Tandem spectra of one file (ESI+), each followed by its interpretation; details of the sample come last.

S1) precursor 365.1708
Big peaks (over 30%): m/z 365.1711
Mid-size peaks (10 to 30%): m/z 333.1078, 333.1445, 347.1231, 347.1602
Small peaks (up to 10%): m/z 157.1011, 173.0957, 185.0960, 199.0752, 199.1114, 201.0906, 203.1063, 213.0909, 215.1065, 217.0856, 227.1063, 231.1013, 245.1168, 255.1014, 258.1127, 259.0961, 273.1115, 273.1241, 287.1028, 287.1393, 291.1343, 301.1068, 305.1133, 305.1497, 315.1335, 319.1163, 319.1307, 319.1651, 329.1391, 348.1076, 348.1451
Likely formula C18H24N2O6 ([M+H]+, ion C18H25N2O6+). Eluted at 3.4 min.
Peaks:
- 157.1011 C12H13+
- 173.0957 C12H13O+
- 185.0960 C13H13O+
- 199.0752 C13H11O2+
- 199.1114 C14H15O+
- 201.0906 C13H13O2+
- 203.1063 C13H15O2+
- 213.0909 C14H13O2+
- 215.1065 C14H15O2+
- 217.0856 C13H13O3+
- 227.1063 C15H15O2+
- 231.1013 C14H15O3+
- 245.1168 C15H17O3+
- 255.1014 C16H15O3+
- 258.1127 C15H16NO3+
- 259.0961 C15H15O4+
- 273.1115 C16H17O4+ (C2H8N2O2 lost)
- 287.1028 C15H15N2O4+ (C3H10O2 lost)
- 287.1393 C16H19N2O3+ (C2H6O3 lost)
- 291.1343 C15H19N2O4+ (C3H6O2 lost)
- 301.1068 C17H17O5+ (CH8N2O lost)
- 305.1133 C15H17N2O5+ (C3H8O lost)
- 305.1497 C16H21N2O4+ (C2H4O2 lost)
- 315.1335 C17H19N2O4+ (CH6O2 lost)
- 319.1163 C17H19O6+ (CH6N2 lost)
- 319.1651 C17H23N2O4+ (CH2O2 lost)
- 333.1445 C17H21N2O5+ (CH4O lost)
- 347.1602 C18H23N2O5+ (H2O lost)
- 365.1711 precursor

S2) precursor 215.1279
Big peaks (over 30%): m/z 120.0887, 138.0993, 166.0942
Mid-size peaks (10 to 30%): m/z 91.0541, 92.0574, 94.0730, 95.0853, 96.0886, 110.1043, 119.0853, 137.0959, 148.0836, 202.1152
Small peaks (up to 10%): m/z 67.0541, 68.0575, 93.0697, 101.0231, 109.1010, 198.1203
Likely formula C11H18O4 ([M+H]+, ion C11H19O4+). Much of the strong signal is not assigned to this ion. Eluted at 6.8 min.

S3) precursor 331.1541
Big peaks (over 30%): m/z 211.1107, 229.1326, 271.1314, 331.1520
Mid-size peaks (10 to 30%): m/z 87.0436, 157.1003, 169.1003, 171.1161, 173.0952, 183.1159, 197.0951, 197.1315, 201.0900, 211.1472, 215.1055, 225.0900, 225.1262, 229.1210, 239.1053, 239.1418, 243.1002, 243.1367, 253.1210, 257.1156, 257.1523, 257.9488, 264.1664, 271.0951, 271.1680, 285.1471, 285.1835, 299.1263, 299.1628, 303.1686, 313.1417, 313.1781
Composition C19H23O5+; not identified further. Eluted at 8.3 min.
Peaks:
- 87.0436 C4H7O2+
- 157.1003 C12H13+
- 169.1003 C13H13+
- 171.1161 C13H15+
- 173.0952 C12H13O+
- 183.1159 C14H15+
- 197.0951 C14H13O+
- 197.1315 C15H17+
- 201.0900 C13H13O2+
- 211.1107 C15H15O+
- 211.1472 C16H19+
- 215.1055 C14H15O2+
- 225.0900 C15H13O2+
- 225.1262 C16H17O+
- 229.1210 C15H17O2+
- 239.1418 C17H19O+ (C2H4O4 lost)
- 243.1002 C15H15O3+ (C4H8O2 lost)
- 243.1367 C16H19O2+ (C3H4O3 lost)
- 253.1210 C17H17O2+ (C2H6O3 lost)
- 257.1523 C17H21O2+ (C2H2O3 lost)
- 271.0951 C16H15O4+ (C3H8O lost)
- 285.1471 C18H21O3+ (CH2O2 lost)
- 331.1520 precursor

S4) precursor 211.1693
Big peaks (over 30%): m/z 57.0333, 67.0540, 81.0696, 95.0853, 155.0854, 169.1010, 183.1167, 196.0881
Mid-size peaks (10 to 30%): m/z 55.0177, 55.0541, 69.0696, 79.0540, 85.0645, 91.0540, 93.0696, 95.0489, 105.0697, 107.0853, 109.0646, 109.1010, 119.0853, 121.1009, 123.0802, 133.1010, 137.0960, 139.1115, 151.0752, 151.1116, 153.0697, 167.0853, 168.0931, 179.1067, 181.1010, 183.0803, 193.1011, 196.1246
Likely formula C13H22O2 ([M+H]+, ion C13H23O2+). Eluted at 9.0 min.
Peaks:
- 55.0177 C3H3O+
- 55.0541 C4H7+
- 57.0333 C3H5O+
- 67.0540 C5H7+
- 69.0696 C5H9+
- 79.0540 C6H7+
- 81.0696 C6H9+
- 85.0645 C5H9O+
- 91.0540 C7H7+
- 93.0696 C7H9+
- 95.0489 C6H7O+
- 95.0853 C7H11+
- 105.0697 C8H9+
- 107.0853 C8H11+
- 109.0646 C7H9O+
- 109.1010 C8H13+
- 121.1009 C9H13+ (C4H10O2 lost)
- 123.0802 C8H11O+ (C5H12O lost)
- 133.1010 C10H13+ (C3H10O2 lost)
- 137.0960 C9H13O+ (C4H10O lost)
- 139.1115 C9H15O+ (C4H8O lost)
- 151.1116 C10H15O+ (C3H8O lost)

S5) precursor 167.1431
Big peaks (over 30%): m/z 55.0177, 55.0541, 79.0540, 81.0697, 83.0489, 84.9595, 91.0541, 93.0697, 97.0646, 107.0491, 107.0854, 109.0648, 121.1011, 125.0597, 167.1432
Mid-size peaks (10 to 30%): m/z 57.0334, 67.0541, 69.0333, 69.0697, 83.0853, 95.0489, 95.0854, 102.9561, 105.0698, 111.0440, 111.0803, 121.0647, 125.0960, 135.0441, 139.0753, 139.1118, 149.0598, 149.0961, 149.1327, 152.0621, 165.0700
Likely formula C11H18O ([M+H]+, ion C11H19O+). Eluted at 9.5 min.
Peaks:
- 55.0177 C3H3O+
- 55.0541 C4H7+
- 57.0334 C3H5O+
- 67.0541 C5H7+
- 69.0333 C4H5O+ (C7H14 lost)
- 69.0697 C5H9+ (C6H10O lost)
- 79.0540 C6H7+ (C5H12O lost)
- 81.0697 C6H9+ (C5H10O lost)
- 83.0489 C5H7O+ (C6H12 lost)
- 83.0853 C6H11+ (C5H8O lost)
- 91.0541 C7H7+ (C4H12O lost)
- 93.0697 C7H9+ (C4H10O lost)
- 95.0489 C6H7O+ (C5H12 lost)
- 95.0854 C7H11+ (C4H8O lost)
- 97.0646 C6H9O+ (C5H10 lost)
- 105.0698 C8H9+ (C3H10O lost)
- 107.0854 C8H11+ (C3H8O lost)
- 109.0648 C7H9O+ (C4H10 lost)
- 111.0803 C7H11O+ (C4H8 lost)
- 121.1011 C9H13+ (C2H6O lost)
- 125.0960 C8H13O+ (C3H6 lost)
- 139.1118 C9H15O+ (C2H4 lost)
- 149.1327 C11H17+ (H2O lost)
- 167.1432 precursor
Possible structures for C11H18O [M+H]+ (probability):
- 0.25 2,4-Undecadienal, CCCCCCC=CC=CC=O
- 0.11 undec-4-en-1-yn-3-ol, C#CC(O)C=CCCCCCC
- 0.64 none of these

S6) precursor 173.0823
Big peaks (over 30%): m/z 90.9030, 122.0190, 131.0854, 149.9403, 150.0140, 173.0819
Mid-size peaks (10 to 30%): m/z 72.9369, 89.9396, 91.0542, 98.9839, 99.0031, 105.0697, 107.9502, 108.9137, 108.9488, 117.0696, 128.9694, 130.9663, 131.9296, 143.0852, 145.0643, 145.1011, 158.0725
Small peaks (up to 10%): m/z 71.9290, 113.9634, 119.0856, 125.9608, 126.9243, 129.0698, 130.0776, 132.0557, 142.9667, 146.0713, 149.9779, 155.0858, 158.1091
Composition C9H9N4+; not identified further. A better scan would help confirm this. Much of the strong signal is not assigned to this ion. Eluted at 14.0 min.

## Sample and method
Instrument: Orbitrap Fusion Lumos
Preparation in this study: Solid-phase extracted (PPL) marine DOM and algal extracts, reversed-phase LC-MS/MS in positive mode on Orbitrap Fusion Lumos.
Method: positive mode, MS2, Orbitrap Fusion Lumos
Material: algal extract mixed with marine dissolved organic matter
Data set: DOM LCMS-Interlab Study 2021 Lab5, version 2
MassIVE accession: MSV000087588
